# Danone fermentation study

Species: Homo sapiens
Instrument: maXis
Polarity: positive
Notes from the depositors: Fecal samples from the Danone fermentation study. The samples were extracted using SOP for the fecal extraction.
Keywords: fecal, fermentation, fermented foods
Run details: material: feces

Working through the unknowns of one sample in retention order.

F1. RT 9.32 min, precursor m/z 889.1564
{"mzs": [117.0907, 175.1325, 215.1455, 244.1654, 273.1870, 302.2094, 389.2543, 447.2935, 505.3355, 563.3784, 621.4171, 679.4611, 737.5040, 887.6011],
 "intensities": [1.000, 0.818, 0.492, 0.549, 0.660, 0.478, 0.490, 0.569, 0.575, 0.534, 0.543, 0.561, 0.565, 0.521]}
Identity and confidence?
Formula: undetermined. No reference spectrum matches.

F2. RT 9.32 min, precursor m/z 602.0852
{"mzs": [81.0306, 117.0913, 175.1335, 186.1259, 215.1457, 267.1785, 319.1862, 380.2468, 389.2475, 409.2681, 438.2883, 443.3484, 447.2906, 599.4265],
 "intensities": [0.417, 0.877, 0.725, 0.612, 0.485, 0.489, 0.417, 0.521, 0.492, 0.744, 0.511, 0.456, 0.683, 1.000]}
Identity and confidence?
Fragments with one fitting formula: 117.0913 C6H13O2+. Formula: undetermined. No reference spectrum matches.

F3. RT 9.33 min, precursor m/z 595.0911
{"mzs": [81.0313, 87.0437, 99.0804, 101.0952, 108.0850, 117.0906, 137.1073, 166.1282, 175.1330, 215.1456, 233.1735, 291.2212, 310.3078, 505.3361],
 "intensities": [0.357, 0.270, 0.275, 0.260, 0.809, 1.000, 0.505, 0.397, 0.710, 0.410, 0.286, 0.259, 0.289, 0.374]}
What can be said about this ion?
Fragments with one fitting formula: 137.1073 C8H13N2+, 87.0437 C4H7O2+. Formula: undetermined. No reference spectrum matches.

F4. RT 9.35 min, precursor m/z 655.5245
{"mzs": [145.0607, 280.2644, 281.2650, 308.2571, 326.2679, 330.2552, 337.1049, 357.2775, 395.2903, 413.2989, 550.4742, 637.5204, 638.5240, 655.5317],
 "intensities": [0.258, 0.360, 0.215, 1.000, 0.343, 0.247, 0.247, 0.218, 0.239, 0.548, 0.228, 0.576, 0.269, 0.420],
 "assignment": ["C5H9N2O3+", "C18H34NO+", "", "C19H34NO2+", "C19H36NO3+", "C22H34O2+•", "", "C24H37O2+", "C22H39N2O4+", "", "", "", "", "C37H71N2O7+ precursor"]}
What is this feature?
C37H71N2O7+; most likely C37H70N2O7 as [M+H]+. No structure assigned. Estimated probability 0.83.
Chance of each structure for C37H70N2O7 [M+H]+: CC(C)CCCCCCCCCCCC(=O)OC(CCCCCCCCCCCC(C)C)CC(=O)NCC(=O)NC(CO)C(=O)O, p=30%; NAGlySer 15:0/17:0, CCCCCCCCCCCCCCC(=O)OC(CCCCCCCC)CCCCCCCC(=O)NCC(=O)NC(CO)C(=O)O, p=14%; other, p=56%

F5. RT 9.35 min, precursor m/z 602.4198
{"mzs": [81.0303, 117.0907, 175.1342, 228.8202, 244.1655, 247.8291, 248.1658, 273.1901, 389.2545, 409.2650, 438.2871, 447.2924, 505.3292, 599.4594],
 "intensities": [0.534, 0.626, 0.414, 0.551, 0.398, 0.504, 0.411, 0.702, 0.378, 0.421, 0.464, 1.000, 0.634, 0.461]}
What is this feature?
Formula: undetermined. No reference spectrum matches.

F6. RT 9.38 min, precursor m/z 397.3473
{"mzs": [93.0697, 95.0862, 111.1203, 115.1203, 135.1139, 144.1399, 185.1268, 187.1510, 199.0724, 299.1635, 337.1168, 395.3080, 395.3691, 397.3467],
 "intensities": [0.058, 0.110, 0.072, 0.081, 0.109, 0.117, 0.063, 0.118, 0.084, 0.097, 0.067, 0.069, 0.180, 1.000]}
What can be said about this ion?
Best ion formula, uncertain: C28H45O+. A better scan would help confirm this.

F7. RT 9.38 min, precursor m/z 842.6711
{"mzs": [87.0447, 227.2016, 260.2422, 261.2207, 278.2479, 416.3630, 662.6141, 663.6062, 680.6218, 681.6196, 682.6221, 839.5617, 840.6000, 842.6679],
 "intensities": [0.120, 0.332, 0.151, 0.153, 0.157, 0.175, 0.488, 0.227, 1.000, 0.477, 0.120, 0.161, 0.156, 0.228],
 "assignment": ["C4H7O2+", "C14H27O2+", "", "C18H29O+", "C18H32NO+", "C28H48O2+•", "", "C46H79O2+", "C42H82NO5+", "C46H81O3+", "", "", "", "C48H92NO10+ precursor"]}
What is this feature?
Likely the lipid HexCer 42:2;O4 (C48H91NO10, [M+H]+). Estimated probability 0.74.

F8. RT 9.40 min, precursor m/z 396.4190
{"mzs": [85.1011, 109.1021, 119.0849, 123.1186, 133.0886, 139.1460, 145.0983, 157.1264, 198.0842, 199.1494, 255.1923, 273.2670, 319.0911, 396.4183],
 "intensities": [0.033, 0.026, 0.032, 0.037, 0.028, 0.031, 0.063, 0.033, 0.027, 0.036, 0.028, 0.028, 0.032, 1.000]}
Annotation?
Best ion formula, uncertain: C26H54NO+. A better scan would help confirm this.

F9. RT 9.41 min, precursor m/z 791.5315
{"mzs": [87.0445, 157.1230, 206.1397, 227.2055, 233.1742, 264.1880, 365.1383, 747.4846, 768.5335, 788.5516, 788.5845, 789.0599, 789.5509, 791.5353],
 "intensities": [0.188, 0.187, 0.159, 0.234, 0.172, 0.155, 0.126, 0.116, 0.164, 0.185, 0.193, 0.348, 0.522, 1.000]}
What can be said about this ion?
Fragments with one fitting formula: 157.1230 C9H17O2+, 87.0445 C4H7O2+. Formula: undetermined. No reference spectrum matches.

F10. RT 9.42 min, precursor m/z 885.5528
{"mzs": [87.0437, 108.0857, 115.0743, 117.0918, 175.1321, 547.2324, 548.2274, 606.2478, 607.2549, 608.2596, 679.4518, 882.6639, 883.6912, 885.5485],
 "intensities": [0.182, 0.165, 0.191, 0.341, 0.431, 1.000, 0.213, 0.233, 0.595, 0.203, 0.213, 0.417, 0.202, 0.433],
 "assignment": ["C4H7O2+", "", "", "C6H13O2+", "C9H19O3+", "C33H31N4O4+", "", "C35H34N4O6+•", "C35H35N4O6+", "", "C49H59O2+", "", "", "C55H73N4O6+ precursor"]}
Identity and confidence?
C55H73N4O6+; most likely C55H72N4O6 as [M+H]+. No structure assigned. Estimated probability 0.74.
Chance of each structure for C55H72N4O6 [M+H]+: Pheophytin-b, C=Cc1c(C)c2cc3nc(c4c5[nH]c(cc6nc(cc1[nH]2)C(C=O)=C6CC)c(C)c5C(=O)C4C(=O)OC)C(CCC(=O)OCC=C(C)CCCC(C)CCCC(C)CCCC(C)C)C3C, p=22%; C=CC1=C(C)c2cc3[nH]c(c4c5nc(cc6[nH]c(cc1n2)c(C=O)c6CC)C(C)=C5C(=O)C4C(=O)OC)C(CCC(=O)OCC=C(C)CCCC(C)CCCC(C)CCCC(C)C)C3C, p=7%; C=CC1=C(C)C2=NC1=CC1=NC(=C(CC)C1=CO)C=c1[nH]c3c(c1C)C(=O)C(C(=O)OC)C=3C1=NC(=C2)C(C)C1CCC(=O)OCC=C(C)CCCC(C)CCCC(C)CCCC(C)C, p=5%; other, p=66%

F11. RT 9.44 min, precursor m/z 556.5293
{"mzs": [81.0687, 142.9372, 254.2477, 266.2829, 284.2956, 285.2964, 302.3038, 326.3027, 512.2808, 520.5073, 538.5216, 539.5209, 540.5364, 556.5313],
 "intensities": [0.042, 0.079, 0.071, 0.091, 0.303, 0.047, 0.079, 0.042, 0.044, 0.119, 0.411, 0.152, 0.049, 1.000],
 "assignment": ["", "", "C16H32NO+", "C18H36N+", "C18H38NO+", "", "", "", "", "C34H66NO2+", "C34H68NO3+", "", "", "C34H70NO4+ precursor"]}
Which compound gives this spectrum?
Likely the lipid Cer 34:0;O3 (C34H69NO4, [M+H]+). Estimated probability 0.83.

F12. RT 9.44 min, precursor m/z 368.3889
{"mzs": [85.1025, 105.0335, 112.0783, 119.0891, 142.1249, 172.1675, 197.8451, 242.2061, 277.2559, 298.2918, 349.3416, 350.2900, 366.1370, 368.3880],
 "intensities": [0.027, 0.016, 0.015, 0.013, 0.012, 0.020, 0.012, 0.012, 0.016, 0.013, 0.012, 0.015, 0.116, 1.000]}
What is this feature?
Best ion formula, uncertain: C24H50NO+. This spectrum alone may not be enough to confirm it.

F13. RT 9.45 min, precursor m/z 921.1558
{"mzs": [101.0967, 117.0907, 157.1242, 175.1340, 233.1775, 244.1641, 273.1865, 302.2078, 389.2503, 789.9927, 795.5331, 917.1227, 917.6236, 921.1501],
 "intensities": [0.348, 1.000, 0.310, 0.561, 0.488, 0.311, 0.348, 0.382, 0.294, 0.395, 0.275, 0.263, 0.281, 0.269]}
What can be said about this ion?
Fragments with one fitting formula: 101.0967 C6H13O+. Formula: undetermined. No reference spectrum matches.

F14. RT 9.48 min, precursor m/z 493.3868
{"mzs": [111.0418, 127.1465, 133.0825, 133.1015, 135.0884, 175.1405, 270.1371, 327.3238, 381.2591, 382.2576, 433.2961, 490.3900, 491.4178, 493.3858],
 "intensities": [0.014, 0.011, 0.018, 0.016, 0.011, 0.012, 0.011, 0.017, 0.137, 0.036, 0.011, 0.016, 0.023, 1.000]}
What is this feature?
Best ion formula, uncertain: C28H54NaO5+. A better scan would help confirm this.

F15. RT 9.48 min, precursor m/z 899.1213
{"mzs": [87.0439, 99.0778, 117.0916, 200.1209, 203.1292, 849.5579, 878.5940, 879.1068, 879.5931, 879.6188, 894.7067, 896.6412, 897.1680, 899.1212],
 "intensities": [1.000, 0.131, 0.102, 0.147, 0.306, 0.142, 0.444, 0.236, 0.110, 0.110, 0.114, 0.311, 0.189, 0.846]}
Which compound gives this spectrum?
Fragments with one fitting formula: 117.0916 C6H13O2+, 87.0439 C4H7O2+. Formula: undetermined. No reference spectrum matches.

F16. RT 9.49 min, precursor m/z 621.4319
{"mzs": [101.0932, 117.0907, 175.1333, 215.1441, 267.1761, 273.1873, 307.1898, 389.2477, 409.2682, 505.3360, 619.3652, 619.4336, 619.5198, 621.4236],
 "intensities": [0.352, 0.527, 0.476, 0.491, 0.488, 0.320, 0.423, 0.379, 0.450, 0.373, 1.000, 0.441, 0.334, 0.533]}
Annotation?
Formula: undetermined. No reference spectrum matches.

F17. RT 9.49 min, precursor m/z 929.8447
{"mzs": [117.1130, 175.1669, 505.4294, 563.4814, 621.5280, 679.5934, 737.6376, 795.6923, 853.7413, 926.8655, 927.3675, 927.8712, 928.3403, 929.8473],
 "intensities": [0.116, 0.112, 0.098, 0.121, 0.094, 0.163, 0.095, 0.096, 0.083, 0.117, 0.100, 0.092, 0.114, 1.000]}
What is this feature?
Fragments with one fitting formula: 117.1130 C4H13N4+. Formula: undetermined. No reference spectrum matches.

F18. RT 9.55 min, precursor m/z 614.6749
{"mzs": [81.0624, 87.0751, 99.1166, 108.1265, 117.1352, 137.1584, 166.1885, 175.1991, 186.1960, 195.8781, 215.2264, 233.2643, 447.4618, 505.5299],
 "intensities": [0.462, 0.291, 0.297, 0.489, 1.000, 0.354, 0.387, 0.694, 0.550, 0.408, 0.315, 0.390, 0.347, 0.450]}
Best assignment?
Fragments with one fitting formula: 99.1166 C7H15+. Formula: undetermined. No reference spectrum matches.

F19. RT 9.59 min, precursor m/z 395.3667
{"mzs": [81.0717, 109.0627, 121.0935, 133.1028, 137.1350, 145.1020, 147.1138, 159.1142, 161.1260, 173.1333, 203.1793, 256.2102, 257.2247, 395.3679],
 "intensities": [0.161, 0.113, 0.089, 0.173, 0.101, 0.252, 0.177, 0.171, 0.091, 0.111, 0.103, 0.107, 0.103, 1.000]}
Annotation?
Best ion formula, uncertain: C29H47+.

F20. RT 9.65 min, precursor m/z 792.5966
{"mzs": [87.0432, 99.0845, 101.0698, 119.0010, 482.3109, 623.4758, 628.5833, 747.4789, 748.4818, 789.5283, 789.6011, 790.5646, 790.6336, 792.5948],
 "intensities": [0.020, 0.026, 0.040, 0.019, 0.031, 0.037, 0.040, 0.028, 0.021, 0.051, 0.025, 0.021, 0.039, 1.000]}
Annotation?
Best ion formula, uncertain: C44H83NNaO9+. This ion alone may not settle the call.

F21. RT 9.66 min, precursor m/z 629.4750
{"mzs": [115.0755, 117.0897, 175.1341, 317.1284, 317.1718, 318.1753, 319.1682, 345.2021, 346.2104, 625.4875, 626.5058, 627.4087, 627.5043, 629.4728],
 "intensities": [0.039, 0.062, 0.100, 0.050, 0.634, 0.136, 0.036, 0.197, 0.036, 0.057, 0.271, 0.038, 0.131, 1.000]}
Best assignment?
Fragments with one fitting formula: 115.0755 C6H11O2+. Formula: undetermined. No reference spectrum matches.

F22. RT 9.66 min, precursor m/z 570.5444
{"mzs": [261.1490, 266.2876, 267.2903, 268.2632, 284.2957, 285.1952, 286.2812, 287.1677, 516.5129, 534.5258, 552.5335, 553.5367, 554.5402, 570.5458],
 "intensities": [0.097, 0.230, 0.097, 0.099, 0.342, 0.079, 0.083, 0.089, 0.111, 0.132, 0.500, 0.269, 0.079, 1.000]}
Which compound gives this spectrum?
Ion formula C35H72NO4+; adduct and structure open. A better scan would help confirm this.

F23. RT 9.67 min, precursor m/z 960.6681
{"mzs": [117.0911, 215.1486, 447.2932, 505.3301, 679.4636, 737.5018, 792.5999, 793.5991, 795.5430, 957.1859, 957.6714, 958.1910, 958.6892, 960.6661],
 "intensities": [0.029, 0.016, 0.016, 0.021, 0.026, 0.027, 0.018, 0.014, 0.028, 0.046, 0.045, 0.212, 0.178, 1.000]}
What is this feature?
Fragments with one fitting formula: 117.0911 C6H13O2+. Formula: undetermined. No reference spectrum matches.

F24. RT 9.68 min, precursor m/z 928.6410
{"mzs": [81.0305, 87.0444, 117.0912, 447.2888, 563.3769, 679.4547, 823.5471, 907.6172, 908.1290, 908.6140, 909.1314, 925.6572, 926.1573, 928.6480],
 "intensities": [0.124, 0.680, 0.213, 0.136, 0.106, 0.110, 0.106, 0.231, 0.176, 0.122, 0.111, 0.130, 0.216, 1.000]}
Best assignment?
Fragments with one fitting formula: 117.0912 C6H13O2+, 87.0444 C4H7O2+. Formula: undetermined. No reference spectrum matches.

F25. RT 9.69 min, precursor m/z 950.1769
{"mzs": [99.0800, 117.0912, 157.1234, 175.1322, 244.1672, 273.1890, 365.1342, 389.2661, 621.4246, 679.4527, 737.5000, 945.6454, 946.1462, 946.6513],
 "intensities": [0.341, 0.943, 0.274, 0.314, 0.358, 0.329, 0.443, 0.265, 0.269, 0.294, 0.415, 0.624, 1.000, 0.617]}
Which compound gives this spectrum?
Fragments with one fitting formula: 117.0912 C6H13O2+. Formula: undetermined. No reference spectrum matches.

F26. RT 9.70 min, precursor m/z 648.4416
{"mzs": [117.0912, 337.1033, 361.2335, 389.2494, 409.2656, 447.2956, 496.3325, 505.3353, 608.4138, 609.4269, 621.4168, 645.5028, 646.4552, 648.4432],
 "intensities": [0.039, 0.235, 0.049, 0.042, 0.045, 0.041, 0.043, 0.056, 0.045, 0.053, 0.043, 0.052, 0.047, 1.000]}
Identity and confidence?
Fragments with one fitting formula: 117.0912 C6H13O2+. Formula: undetermined. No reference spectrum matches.

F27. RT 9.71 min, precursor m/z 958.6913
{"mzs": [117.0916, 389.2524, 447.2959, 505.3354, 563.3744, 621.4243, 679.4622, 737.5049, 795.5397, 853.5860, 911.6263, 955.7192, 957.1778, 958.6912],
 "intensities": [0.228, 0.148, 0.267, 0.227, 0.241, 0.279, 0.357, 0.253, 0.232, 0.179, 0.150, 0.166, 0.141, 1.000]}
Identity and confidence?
Fragments with one fitting formula: 117.0916 C6H13O2+. Formula: undetermined. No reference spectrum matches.

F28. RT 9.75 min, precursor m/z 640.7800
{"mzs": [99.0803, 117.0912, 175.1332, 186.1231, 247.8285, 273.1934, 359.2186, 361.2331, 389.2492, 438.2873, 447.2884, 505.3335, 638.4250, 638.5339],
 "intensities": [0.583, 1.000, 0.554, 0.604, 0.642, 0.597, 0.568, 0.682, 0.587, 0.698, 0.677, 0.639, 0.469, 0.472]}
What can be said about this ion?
Fragments with one fitting formula: 117.0912 C6H13O2+. Formula: undetermined. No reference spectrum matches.

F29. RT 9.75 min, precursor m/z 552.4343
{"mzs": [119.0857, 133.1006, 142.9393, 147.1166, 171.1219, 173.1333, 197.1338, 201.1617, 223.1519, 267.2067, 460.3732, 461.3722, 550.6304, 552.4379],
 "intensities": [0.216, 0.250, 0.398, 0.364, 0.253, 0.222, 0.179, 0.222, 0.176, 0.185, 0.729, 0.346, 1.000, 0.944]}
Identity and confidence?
Mass differences fit C3H9NO2 to 461.3722. Fragments with one fitting formula: 173.1333 C13H17+, 147.1166 C11H15+, 133.1006 C10H13+, 119.0857 C9H11+. Formula: undetermined. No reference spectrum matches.
